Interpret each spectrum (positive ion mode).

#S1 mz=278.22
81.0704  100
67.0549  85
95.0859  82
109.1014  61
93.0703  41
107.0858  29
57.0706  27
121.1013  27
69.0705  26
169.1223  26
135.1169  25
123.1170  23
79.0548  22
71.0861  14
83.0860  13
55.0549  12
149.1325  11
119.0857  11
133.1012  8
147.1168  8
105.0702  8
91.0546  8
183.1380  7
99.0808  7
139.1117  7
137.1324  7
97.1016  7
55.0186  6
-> Tentative composition C18H29O2+. The selected precursor is its M+1 isotope peak. It comes off at 6.3 min.

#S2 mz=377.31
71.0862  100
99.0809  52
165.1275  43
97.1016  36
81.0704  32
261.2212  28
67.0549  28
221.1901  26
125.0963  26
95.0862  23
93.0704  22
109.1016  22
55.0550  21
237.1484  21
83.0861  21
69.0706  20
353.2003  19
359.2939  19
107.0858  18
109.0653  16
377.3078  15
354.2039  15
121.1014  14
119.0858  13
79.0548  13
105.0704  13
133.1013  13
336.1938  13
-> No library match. No confident formula. Small ions: 133.1013 C10H13+, 121.1014 C9H13+, 119.0858 C9H11+, 109.1016 C8H13+, 109.0653 C7H9O+, 107.0858 C8H11+, 105.0704 C8H9+, 99.0809 C6H11O+, 97.1016 C7H13+, 95.0862 C7H11+, 93.0704 C7H9+, 83.0861 C6H11+, 81.0704 C6H9+, 79.0548 C6H7+, 71.0862 C5H11+, 69.0706 C5H9+, 67.0549 C5H7+, 55.0550 C4H7+. It comes off at 6.3 min.

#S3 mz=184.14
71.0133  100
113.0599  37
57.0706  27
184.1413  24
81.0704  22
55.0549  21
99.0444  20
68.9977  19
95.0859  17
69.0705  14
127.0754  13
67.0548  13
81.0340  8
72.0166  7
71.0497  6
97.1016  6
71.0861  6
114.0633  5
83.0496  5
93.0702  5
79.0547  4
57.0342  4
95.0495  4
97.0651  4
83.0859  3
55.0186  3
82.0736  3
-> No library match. No confident formula. It comes off at 6.3 min.

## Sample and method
Sample origin: Euphorbiaceae
Instrument: Q-Exactive Plus
Preparation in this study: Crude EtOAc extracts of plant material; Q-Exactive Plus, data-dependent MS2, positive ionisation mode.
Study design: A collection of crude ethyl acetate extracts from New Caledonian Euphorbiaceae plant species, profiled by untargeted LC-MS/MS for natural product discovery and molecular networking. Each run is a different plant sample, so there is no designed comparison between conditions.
Extract: ethyl acetate
Material: plant crude extract
Setting: New Caledonia
Method: Q-Exactive Plus, ddMS2, positive mode
Project: New Caledonian Euphorbiaceae part1
